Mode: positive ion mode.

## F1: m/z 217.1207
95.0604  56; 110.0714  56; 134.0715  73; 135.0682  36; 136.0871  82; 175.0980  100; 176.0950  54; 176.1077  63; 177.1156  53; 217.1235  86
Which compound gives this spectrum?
Low-mass fragments fit 95.0604 C5H7N2+. RT = 7.6 min

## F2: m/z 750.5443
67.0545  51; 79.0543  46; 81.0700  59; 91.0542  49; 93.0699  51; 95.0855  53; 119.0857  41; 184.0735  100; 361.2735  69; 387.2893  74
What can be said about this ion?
Main product ions: 387.2893 C25H39O3+, 361.2735 C23H37O3+, 184.0735 C5H15NO4P+. Likely formula C43H76NO7P ([M+H]+, ion C43H77NO7P+). Estimated probability 0.97. RT = 6.2 min

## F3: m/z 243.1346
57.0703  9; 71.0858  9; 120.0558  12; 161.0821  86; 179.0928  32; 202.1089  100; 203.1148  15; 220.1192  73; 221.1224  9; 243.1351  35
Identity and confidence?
Tentative composition C12H15N6+. Another ion of the same compound would help confirm this. Estimated probability 0.87. RT = 7.7 min

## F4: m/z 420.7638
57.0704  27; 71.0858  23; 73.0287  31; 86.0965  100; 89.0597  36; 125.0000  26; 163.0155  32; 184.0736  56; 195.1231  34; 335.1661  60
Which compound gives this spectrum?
Low-mass fragments fit 89.0597 C4H9O2+, 86.0965 C5H12N+, 73.0287 C3H5O2+. RT = 5.3 min

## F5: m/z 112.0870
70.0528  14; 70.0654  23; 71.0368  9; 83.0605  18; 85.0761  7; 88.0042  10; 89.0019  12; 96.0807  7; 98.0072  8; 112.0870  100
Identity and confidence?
Losses from the precursor: HCN to 85.0761. Fragment formulas: 83.0605 C4H7N2+, 70.0654 C4H8N+. Likely formula C5H9N3 ([M+H]+, ion C5H10N3+). Estimated probability 0.75. RT = 7.8 min.
Structure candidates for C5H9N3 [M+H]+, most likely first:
  Betazole, NCCc1ccn[nH]1 4%
  3,5-dimethyl-1,2-dihydro-1,2,4-triazine, CC1=CNNC(C)=N1 3%
  6-methyl-2,3-dihydropyrazin-5-amine, CC1=NCCN=C1N 3%
  not listed 90%

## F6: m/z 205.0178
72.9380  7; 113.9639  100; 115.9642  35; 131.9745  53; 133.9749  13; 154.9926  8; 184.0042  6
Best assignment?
Reads as inorganic or metal-containing ion. Estimated probability 0.80. RT = 5.2 min

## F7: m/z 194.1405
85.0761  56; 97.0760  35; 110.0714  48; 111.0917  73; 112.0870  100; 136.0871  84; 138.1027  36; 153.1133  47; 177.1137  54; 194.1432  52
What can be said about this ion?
Losses from the precursor: NH3 to 177.1137. Tentative formulas, best first: C9H16N5+, score 0.85. The first would be C9H15N5 as [M+H]+. Assuming C9H16N5+: peaks explained: 136.0871 C7H10N3+, 112.0870 C5H10N3+. RT = 7.5 min

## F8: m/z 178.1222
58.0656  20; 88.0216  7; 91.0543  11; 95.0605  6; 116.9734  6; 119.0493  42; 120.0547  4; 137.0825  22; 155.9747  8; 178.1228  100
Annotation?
Losses from the precursor: C3H9N to 119.0493. Peaks explained: 119.0493 C8H7O+, 91.0543 C7H7+, 58.0656 C3H8N+. Likely formula C11H16NO ([M]+, ion C11H16NO+). Estimated probability 0.75. RT = 5.4 min.
Structure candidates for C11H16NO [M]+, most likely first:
  (2-formylphenyl)methyl-trimethylazanium, C[N+](C)(C)Cc1ccccc1C=O 34%
  trimethyl(phenacyl)azanium, C[N+](C)(C)CC(=O)c1ccccc1 18%
  (3-formylphenyl)methyl-trimethylazanium, C[N+](C)(C)Cc1cccc(C=O)c1 16%
  (4-formylphenyl)methyl-trimethylazanium, C[N+](C)(C)Cc1ccc(C=O)cc1 5%
  not listed 27%

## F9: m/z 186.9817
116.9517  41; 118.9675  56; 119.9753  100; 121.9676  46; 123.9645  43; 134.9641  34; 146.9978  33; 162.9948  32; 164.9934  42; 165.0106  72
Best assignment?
Reads as inorganic or metal-containing ion. This scan alone may not settle the call. Estimated probability 0.74. RT = 6.2 min

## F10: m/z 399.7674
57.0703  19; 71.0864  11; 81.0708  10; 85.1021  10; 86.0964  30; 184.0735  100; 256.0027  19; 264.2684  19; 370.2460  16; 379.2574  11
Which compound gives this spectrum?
Low-mass fragments fit 86.0964 C5H12N+, 71.0864 C5H11+, 57.0703 C4H9+. RT = 5.3 min

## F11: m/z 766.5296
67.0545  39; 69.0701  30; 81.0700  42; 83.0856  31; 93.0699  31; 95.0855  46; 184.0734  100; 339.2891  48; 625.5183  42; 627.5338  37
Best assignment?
Low-mass fragments fit 95.0855 C7H11+, 81.0700 C6H9+, 67.0545 C5H7+. RT = 7.8 min

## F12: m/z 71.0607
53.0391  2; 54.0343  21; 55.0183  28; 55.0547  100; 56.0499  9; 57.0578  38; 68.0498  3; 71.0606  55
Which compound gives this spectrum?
Losses from the precursor: NH3 to 54.0343. Likely formula C3H6N2 ([M+H]+, ion C3H7N2+). RT = 6.9 min

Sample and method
Acquired on: Q-Exactive
Run type: blank
Method: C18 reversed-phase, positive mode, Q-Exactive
Project: Mouse Blood Metabolites
Repository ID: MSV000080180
